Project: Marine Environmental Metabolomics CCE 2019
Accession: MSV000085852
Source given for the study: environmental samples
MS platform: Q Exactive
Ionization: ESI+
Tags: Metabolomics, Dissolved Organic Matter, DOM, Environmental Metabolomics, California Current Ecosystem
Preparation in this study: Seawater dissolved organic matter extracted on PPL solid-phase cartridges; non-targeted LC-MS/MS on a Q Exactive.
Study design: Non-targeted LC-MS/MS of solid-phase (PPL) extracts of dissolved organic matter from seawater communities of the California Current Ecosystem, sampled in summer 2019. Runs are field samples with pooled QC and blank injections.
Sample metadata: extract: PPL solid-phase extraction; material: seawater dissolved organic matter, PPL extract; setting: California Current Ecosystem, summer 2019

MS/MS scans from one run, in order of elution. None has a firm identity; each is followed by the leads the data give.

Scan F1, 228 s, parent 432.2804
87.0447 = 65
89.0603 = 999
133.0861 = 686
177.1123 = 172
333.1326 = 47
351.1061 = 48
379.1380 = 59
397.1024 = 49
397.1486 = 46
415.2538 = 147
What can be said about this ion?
[M+NH4]+ of C18H38O10, probably Nonaethylene glycol, OCCOCCOCCOCCOCCOCCOCCOCCOCCO.
Annotated peaks: m/z 87.0447 C4H7O2+; m/z 89.0603 C4H9O2+ from *CCOCCO; m/z 133.0861 C6H13O3+ from *CCOCCOCCO; m/z 177.1123 C8H17O4+ from *CCOCCOCCOCCO
Chance of each structure for C18H38O10 [M+NH4]+: Nonaethylene glycol, OCCOCCOCCOCCOCCOCCOCCOCCOCCO, p=0.85; something else, p=0.15

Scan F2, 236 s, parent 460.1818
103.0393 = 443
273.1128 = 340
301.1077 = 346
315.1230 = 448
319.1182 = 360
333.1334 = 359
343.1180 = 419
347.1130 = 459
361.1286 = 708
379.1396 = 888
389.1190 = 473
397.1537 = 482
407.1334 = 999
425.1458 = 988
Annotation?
The ion is C20H30NO11+.
Annotated peaks: m/z 103.0393 C4H7O3+; m/z 301.1077 C17H17O5+ (C3H13NO6 lost); m/z 315.1230 C18H19O5+ (C2H11NO6 lost); m/z 319.1182 C17H19O6+ (C3H11NO5 lost); m/z 333.1334 C18H21O6+ (C2H9NO5 lost); m/z 343.1180 C19H19O6+ (CH11NO5 lost); m/z 347.1130 C18H19O7+ (C2H11NO4 lost); m/z 361.1286 C19H21O7+ (CH9NO4 lost); m/z 379.1396 C19H23O8+ (CH7NO3 lost); m/z 425.1458 C20H25O10+ (H2O + NH3 lost)

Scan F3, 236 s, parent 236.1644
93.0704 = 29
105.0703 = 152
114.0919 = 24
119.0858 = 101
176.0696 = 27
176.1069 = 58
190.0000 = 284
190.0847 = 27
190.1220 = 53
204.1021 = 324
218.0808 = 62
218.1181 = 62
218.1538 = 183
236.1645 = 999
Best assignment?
Best ion formula, uncertain: C14H22NO2+.

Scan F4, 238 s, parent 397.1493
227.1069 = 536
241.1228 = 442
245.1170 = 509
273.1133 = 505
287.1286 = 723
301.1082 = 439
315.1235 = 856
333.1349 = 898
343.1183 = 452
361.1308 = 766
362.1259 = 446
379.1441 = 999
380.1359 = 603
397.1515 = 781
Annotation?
Likely formula C19H24O9 ([M+H]+, ion C19H25O9+).
Annotated peaks: m/z 227.1069 C15H15O2+ (C4H10O7 lost); m/z 241.1228 C16H17O2+ (C3H8O7 lost); m/z 273.1133 C16H17O4+ (C3H8O5 lost); m/z 287.1286 C17H19O4+ (C2H6O5 lost); m/z 301.1082 C17H17O5+ (C2H8O4 lost); m/z 315.1235 C18H19O5+ (CH6O4 lost); m/z 333.1349 C18H21O6+ (CH2O2 + H2O lost); m/z 343.1183 C19H19O6+ (3 H2O lost); m/z 397.1515 precursor

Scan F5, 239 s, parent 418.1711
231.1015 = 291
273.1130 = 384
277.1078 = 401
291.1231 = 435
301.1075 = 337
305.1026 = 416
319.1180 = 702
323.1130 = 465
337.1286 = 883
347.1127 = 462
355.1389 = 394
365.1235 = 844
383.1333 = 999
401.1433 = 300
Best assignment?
The ion is C18H28NO10+.
Annotated peaks: m/z 273.1130 C16H17O4+ (C2H11NO6 lost); m/z 277.1078 C15H17O5+ (C3H11NO5 lost); m/z 291.1231 C16H19O5+ (C2H9NO5 lost); m/z 301.1075 C17H17O5+ (CH11NO5 lost); m/z 305.1026 C16H17O6+ (C2H11NO4 lost); m/z 319.1180 C17H19O6+ (CH9NO4 lost); m/z 323.1130 C16H19O7+ (C2H9NO3 lost); m/z 337.1286 C17H21O7+ (CH7NO3 lost); m/z 347.1127 C18H19O7+ (H9NO3 lost); m/z 355.1389 C17H23O8+ (CH5NO2 lost); m/z 365.1235 C18H21O8+ (2 H2O + NH3 lost)

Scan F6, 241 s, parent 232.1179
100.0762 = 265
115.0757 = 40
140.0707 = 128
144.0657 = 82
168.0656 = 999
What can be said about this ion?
Likely formula C10H17NO5 ([M+H]+, ion C10H18NO5+).
Annotated peaks: m/z 100.0762 C5H10NO+ (C5H8O4 lost); m/z 115.0757 C6H11O2+ (C4H7NO3 lost); m/z 140.0707 C7H10NO2+ (C3H8O3 lost); m/z 144.0657 C6H10NO3+ (C4H8O2 lost); m/z 168.0656 C8H10NO3+ (C2H8O2 lost)

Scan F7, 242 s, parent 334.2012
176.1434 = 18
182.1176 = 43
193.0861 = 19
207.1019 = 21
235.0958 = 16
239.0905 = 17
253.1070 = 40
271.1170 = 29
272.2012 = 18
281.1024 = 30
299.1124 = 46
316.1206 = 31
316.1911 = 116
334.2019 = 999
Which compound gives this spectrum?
Likely formula C19H27NO4 ([M+H]+, ion C19H28NO4+).
Annotated peaks: m/z 176.1434 C12H18N+ (C7H10O4 lost); m/z 182.1176 C10H16NO2+ (C9H12O2 lost); m/z 193.0861 C11H13O3+ (C8H15NO lost); m/z 207.1019 C12H15O3+ (C7H13NO lost); m/z 272.2012 C18H26NO+ (CH2O3 lost); m/z 316.1911 C19H26NO3+ (H2O lost); m/z 334.2019 precursor
Chance of each structure for C19H27NO4 [M+H]+: Drotebanol, COc1ccc2c(c1OC)C13CCN(C)C(C2)C1(O)CCC(O)C3, p=0.09; C=C1CC(O)C2C(OC(=O)C2N2CCCCC2)C2C(C)C(=O)CC12, p=0.04; something else, p=0.87

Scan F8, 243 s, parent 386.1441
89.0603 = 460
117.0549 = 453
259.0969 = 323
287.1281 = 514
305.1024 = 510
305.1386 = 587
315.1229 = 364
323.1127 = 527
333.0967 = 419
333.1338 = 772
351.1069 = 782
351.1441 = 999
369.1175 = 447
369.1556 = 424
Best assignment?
Likely formula C17H20O9 ([M+NH4]+, ion C17H24NO9+).
Annotated peaks: m/z 89.0603 C4H9O2+; m/z 117.0549 C5H9O3+; m/z 259.0969 C15H15O4+ (C2H9NO5 lost); m/z 305.1024 C16H17O6+ (CH7NO3 lost); m/z 323.1127 C16H19O7+ (CH5NO2 lost)

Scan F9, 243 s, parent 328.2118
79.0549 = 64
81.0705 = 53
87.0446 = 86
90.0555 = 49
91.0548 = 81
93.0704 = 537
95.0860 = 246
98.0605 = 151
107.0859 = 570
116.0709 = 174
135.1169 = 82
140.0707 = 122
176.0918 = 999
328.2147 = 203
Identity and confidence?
Best ion formula, uncertain: C17H30NO5+.
Annotated peaks: m/z 79.0549 C6H7+; m/z 81.0705 C6H9+; m/z 87.0446 C4H7O2+; m/z 90.0555 C3H8NO2+; m/z 91.0548 C7H7+; m/z 93.0704 C7H9+; m/z 95.0860 C7H11+; m/z 98.0605 C5H8NO+; m/z 107.0859 C8H11+; m/z 116.0709 C5H10NO2+; m/z 135.1169 C10H15+ (C7H15NO5 lost); m/z 140.0707 C7H10NO2+ (C10H20O3 lost); m/z 176.0918 C7H14NO4+ (C10H16O lost); m/z 328.2147 precursor

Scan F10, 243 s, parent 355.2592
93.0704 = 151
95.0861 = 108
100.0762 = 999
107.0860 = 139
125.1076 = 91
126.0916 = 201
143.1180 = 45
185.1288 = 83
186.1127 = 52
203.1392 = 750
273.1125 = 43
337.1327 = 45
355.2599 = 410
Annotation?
Likely formula C19H34N2O4 ([M+H]+, ion C19H35N2O4+).
Annotated peaks: m/z 93.0704 C7H9+; m/z 95.0861 C7H11+; m/z 100.0762 C5H10NO+; m/z 107.0860 C8H11+; m/z 125.1076 C7H13N2+; m/z 126.0916 C7H12NO+; m/z 143.1180 C7H15N2O+; m/z 185.1288 C9H17N2O2+ (C10H18O2 lost); m/z 186.1127 C9H16NO3+ (C10H19NO lost); m/z 203.1392 C9H19N2O3+ (C10H16O lost); m/z 355.2599 precursor

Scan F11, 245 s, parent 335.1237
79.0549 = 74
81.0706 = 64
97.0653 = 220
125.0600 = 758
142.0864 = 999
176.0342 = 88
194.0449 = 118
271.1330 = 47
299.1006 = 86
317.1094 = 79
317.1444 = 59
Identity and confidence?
Best ion formula, uncertain: C16H19N2O6+.
Annotated peaks: m/z 79.0549 C6H7+; m/z 81.0706 C6H9+; m/z 97.0653 C6H9O+; m/z 125.0600 C7H9O2+; m/z 142.0864 C7H12NO2+ (C9H7NO4 lost); m/z 176.0342 C9H6NO3+ (C7H13NO3 lost); m/z 194.0449 C9H8NO4+ (C7H11NO2 lost)

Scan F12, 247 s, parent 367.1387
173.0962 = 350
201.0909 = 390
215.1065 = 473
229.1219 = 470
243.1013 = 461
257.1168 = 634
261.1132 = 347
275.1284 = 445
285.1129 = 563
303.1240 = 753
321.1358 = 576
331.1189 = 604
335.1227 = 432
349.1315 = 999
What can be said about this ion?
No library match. No confident formula. Precursor loses 2 H2O to 331.1189, CH2O2 + H2O to 303.1240. Small ions: 173.0962 C12H13O+.

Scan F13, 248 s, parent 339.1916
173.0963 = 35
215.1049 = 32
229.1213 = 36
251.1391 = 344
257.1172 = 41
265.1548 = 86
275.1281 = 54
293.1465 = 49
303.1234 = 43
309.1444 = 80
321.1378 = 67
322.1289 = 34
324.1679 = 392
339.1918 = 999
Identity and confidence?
Best ion formula, uncertain: C17H27N2O5+. This scan alone may not settle the call.

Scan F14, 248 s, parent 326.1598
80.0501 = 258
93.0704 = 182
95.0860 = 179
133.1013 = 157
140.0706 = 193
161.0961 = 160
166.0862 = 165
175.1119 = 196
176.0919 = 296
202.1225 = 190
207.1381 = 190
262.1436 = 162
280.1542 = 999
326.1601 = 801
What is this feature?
Likely formula C16H23NO6 ([M+H]+, ion C16H24NO6+). Likely class: Carboxylic acids and derivatives.
Annotated peaks: m/z 80.0501 C5H6N+; m/z 93.0704 C7H9+; m/z 95.0860 C7H11+; m/z 133.1013 C10H13+ (C6H11NO6 lost); m/z 140.0706 C7H10NO2+ (C9H14O4 lost); m/z 161.0961 C11H13O+ (C5H11NO5 lost); m/z 166.0862 C9H12NO2+ (C7H12O4 lost); m/z 175.1119 C12H15O+ (C4H9NO5 lost); m/z 176.0919 C7H14NO4+ (C9H10O2 lost); m/z 202.1225 C13H16NO+ (C3H8O5 lost); m/z 207.1381 C13H19O2+ (C3H5NO4 lost); m/z 262.1436 C15H20NO3+ (CH2O2 + H2O lost); m/z 326.1601 precursor
Chance of each structure for C16H23NO6 [M+H]+: COC(=O)CC1C(C(C)=CC=CC(C)C(=O)O)CNC1C(=O)O (in silico), p=0.09; CC(=CC=CC(C)(C)C(=O)O)C1CNC(C(=O)O)C1CC(=O)O, p=0.06; COC(=O)C(C)C=CC=C(C)C1CNC(C(=O)O)C1CC(=O)O (in silico), p=0.03; something else, p=0.82

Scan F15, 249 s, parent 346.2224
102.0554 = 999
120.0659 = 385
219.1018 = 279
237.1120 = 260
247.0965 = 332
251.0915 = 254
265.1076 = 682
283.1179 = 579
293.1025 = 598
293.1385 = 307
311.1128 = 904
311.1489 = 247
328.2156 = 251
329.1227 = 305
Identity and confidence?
Likely formula C17H31NO6 ([M+H]+, ion C17H32NO6+).

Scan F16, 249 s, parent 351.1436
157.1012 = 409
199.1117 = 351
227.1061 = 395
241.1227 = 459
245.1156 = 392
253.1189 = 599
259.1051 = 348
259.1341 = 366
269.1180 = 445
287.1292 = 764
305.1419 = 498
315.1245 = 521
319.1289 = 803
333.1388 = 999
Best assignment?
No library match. No confident formula. Precursor loses 2 H2O to 315.1245, CH2O2 + H2O to 287.1292. Small ions: 157.1012 C12H13+.

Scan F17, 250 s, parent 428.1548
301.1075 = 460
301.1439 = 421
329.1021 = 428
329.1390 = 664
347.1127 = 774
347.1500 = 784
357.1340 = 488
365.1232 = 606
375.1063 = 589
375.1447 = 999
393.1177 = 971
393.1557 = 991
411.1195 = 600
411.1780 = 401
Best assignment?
Likely formula C19H22O10 ([M+NH4]+, ion C19H26NO10+).
Annotated peaks: m/z 301.1075 C17H17O5+ (C2H9NO5 lost); m/z 301.1439 C18H21O4+ (CH5NO6 lost); m/z 329.1021 C18H17O6+ (CH9NO4 lost); m/z 347.1127 C18H19O7+ (CH7NO3 lost); m/z 365.1232 C18H21O8+ (CH5NO2 lost)

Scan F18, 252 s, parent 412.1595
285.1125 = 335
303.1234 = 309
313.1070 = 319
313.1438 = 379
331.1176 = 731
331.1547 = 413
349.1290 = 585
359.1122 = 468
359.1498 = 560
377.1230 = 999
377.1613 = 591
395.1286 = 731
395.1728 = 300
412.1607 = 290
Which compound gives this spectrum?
Likely formula C19H22O9 ([M+NH4]+, ion C19H26NO9+).

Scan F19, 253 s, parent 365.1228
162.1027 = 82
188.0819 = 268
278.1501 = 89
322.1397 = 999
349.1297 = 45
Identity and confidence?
Best ion formula, uncertain: C18H21O8+. This ion alone may not settle the call. Much of the strong signal is not assigned to this ion.

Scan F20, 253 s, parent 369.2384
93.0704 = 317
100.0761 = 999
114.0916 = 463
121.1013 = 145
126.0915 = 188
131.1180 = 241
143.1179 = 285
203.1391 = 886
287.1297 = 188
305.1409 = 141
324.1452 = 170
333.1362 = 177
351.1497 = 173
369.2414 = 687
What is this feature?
Best ion formula, uncertain: C19H33N2O5+.
Annotated peaks: m/z 93.0704 C7H9+; m/z 100.0761 C5H10NO+; m/z 114.0916 C6H12NO+; m/z 121.1013 C9H13+; m/z 126.0915 C7H12NO+; m/z 131.1180 C6H15N2O+; m/z 143.1179 C7H15N2O+; m/z 203.1391 C9H19N2O3+ (C10H14O2 lost); m/z 369.2414 precursor

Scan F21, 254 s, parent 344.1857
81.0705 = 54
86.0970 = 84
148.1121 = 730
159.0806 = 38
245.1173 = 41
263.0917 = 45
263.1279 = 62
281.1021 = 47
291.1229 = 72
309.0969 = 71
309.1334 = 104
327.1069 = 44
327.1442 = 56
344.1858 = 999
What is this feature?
Best ion formula, uncertain: C20H26NO4+.
Annotated peaks: m/z 81.0705 C6H9+; m/z 86.0970 C5H12N+; m/z 148.1121 C10H14N+ (C10H12O4 lost); m/z 159.0806 C11H11O+ (C9H15NO3 lost); m/z 245.1173 C15H17O3+ (C5H9NO lost); m/z 263.1279 C15H19O4+ (C5H7N lost); m/z 344.1858 precursor

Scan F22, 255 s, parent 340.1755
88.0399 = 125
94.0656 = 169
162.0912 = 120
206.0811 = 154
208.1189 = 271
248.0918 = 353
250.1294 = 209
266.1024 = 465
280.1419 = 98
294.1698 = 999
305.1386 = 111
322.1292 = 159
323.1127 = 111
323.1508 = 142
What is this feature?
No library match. No confident formula. Precursor loses NH3 to 323.1508, H2O + NH3 to 305.1386, CH2O2 to 294.1698. Small ions: 94.0656 C6H8N+, 88.0399 C3H6NO2+.

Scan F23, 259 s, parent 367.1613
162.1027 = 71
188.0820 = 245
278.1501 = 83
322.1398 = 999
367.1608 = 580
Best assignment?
Best ion formula, uncertain: C16H23N4O6+.
Annotated peaks: m/z 162.1027 C9H12N3+; m/z 188.0820 C10H10N3O+ (C6H13NO5 lost); m/z 278.1501 C14H20N3O3+ (C2H3NO3 lost); m/z 322.1398 C15H20N3O5+ (CH3NO lost); m/z 367.1608 precursor

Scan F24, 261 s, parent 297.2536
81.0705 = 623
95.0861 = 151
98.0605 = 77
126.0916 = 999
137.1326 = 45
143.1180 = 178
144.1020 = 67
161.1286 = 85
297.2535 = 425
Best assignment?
Best ion formula, uncertain: C17H33N2O2+.
Annotated peaks: m/z 81.0705 C6H9+; m/z 95.0861 C7H11+; m/z 98.0605 C5H8NO+ (C12H25NO lost); m/z 126.0916 C7H12NO+ (C10H21NO lost); m/z 137.1326 C10H17+ (C7H16N2O2 lost); m/z 143.1180 C7H15N2O+ (C10H18O lost); m/z 144.1020 C7H14NO2+ (C10H19N lost); m/z 161.1286 C7H17N2O2+ (C10H16 lost); m/z 297.2535 precursor

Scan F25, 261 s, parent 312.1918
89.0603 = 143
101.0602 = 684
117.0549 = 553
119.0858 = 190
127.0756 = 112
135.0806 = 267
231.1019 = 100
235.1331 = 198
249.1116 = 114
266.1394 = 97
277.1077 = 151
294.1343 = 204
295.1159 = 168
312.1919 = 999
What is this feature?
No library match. Formula candidates: C15H26N3O4+ (score 0.42, explains 62%). Small ions: 135.0806 C9H11O+, 127.0756 C7H11O2+, 119.0858 C9H11+, 117.0549 C5H9O3+, 101.0602 C5H9O2+, 89.0603 C4H9O2+. Possible markers: 89.0603 (polyethylene glycol unit).

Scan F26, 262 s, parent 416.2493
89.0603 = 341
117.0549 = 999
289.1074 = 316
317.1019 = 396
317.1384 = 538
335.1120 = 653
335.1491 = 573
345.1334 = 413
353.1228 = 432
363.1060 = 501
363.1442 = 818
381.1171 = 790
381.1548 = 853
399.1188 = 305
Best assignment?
Likely formula C17H34O10 ([M+NH4]+, ion C17H38NO10+). Much of the strong signal is not assigned to this ion.

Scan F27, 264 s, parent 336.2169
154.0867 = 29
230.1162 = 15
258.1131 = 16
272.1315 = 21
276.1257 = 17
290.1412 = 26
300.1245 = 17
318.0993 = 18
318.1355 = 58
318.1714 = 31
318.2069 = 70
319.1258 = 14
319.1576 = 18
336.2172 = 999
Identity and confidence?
Best ion formula, uncertain: C19H30NO4+. This scan alone may not settle the call.
Annotated peaks: m/z 154.0867 C8H12NO2+ (C11H18O2 lost); m/z 318.2069 C19H28NO3+ (H2O lost); m/z 336.2172 precursor

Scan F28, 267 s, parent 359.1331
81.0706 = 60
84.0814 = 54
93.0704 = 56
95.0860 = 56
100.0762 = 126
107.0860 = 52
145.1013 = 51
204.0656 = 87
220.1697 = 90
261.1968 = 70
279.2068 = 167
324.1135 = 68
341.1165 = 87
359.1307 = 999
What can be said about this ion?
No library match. No confident formula. Small ions: 107.0860 C8H11+, 100.0762 C5H10NO+, 95.0860 C7H11+, 93.0704 C7H9+, 84.0814 C5H10N+, 81.0706 C6H9+. Possible markers: 84.0814 (lysine or pipecolate immonium).

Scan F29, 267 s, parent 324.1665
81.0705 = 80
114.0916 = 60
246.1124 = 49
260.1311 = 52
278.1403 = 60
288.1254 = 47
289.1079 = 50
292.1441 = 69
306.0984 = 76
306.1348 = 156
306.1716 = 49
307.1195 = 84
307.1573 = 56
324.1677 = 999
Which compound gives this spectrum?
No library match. No confident formula. Small ions: 114.0916 C6H12NO+, 81.0705 C6H9+.
